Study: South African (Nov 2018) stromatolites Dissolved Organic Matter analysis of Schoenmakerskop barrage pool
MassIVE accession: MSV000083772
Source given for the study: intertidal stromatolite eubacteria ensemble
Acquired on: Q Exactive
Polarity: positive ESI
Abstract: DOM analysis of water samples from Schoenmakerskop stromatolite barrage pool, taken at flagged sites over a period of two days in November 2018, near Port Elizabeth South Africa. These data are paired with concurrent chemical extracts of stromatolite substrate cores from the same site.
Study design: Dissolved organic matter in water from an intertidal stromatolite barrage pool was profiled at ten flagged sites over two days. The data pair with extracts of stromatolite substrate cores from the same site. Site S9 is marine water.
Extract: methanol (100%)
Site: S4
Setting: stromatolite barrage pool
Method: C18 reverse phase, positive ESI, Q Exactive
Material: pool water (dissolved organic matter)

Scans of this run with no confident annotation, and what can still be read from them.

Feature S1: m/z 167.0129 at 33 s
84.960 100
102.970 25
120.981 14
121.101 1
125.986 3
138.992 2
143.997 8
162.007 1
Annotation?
Likely inorganic or metal-containing ion.

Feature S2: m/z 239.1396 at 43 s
84.081 20 C5H10N+ loss of C7H9NO3
89.060 3
133.086 1
179.105 1
193.097 2 C10H13N2O2+ loss of C2H6O
193.135 2
195.112 2 C10H15N2O2+ loss of C2H4O
221.095 2
221.132 2
239.139 100 precursor
Annotation?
Ion formula probably C12H19N2O3+. A better scan would help confirm this.

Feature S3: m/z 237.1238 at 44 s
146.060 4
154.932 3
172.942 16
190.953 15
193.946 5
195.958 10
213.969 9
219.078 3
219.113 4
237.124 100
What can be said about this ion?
Ion formula probably C12H17N2O3+. The call may need more than this one scan.

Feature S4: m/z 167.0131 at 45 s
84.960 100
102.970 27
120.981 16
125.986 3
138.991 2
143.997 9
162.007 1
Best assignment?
Likely inorganic or metal-containing ion.

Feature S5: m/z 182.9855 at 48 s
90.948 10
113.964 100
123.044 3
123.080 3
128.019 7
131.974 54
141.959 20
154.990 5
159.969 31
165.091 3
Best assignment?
Likely iron adduct ion: FeC5H7N2O2+. A better scan would help confirm this.

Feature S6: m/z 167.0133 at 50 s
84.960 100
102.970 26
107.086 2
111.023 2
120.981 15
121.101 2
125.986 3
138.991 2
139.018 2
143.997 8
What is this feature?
Likely inorganic or metal-containing ion.

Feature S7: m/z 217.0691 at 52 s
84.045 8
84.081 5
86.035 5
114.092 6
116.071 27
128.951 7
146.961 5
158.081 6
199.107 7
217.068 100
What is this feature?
Low-mass fragments fit 84.045 C4H6NO+.

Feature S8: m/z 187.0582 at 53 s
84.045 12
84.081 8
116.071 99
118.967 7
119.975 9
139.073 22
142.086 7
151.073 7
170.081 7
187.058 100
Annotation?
Ion formula probably C6H12NaO5+. A better scan would help confirm this.

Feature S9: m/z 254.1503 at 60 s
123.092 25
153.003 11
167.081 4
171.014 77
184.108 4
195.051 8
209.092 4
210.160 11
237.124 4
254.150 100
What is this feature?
The ion is C12H20N3O3+. A better scan would help confirm this.

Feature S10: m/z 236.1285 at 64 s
126.055 2 C6H8NO2+ loss of C7H10O
136.076 2 C8H10NO+ loss of C5H8O2
174.127 2 C12H16N+ loss of CH2O3
190.084 2
190.121 3
208.024 2
218.082 4
218.117 5 C13H16NO2+ loss of H2O
219.077 2
236.129 100 precursor
Annotation?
Ion formula probably C13H18NO3+.

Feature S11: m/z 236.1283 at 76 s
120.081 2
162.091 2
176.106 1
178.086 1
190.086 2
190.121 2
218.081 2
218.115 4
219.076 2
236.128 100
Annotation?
The ion is C13H18NO3+.

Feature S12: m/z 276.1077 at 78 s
84.044 6 C4H6NO+ loss of C7H12O6
98.060 6 C5H8NO+ loss of C6H10O6
102.055 7 C4H8NO2+ loss of C7H10O5
126.055 18 C6H8NO2+ loss of C5H10O5
138.055 100 C7H8NO2+ loss of C4H10O5
144.066 21 C6H10NO3+ loss of C5H8O4
168.065 18 C8H10NO3+ loss of C3H8O4
186.076 12 C8H12NO4+ loss of C3H6O3
216.123 26
232.112 5
Annotation?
[M+H-H2O]+ of C11H19NO8, probably N-Acetylmuramic Acid, CC(=O)NC1C(O)OC(CO)C(O)C1OC(C)C(=O)O. Likely class: Organooxygen compounds.
Possible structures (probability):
- N-Acetylmuramic Acid, CC(=O)NC1C(O)OC(CO)C(O)C1OC(C)C(=O)O as [M+H-H2O]+ (0.74)
- CC(O)=NC1C2OCC(O2)C(O)C1OC(C)C(=O)O as [M+H]+ (0.13)
- something else (0.13)

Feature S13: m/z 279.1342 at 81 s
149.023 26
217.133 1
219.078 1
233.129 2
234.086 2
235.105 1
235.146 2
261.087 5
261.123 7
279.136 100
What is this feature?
Neutral losses: H2O to 261.123. Formula candidates: C14H19N2O4+ 0.92. If right, neutral C14H18N2O4, [M+H]+. Under C14H19N2O4+: main product ions: 261.123 C14H17N2O3+, 233.129 C13H17N2O2+, 217.133 C13H17N2O+, 149.023 C8H5O3+.

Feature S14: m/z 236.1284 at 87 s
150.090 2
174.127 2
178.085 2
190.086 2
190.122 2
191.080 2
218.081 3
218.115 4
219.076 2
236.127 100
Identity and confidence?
The ion is C13H18NO3+.

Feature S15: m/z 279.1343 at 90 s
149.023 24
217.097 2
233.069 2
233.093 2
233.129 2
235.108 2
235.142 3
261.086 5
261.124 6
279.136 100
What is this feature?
Neutral losses: H2O to 261.124. Formula candidates: C14H19N2O4+ 0.88. If right, neutral C14H18N2O4, [M+H]+. Under C14H19N2O4+: main product ions: 261.124 C14H17N2O3+, 235.108 C12H15N2O3+, 233.129 C13H17N2O2+, 233.093 C12H13N2O3+, 217.097 C12H13N2O2+, 149.023 C8H5O3+.
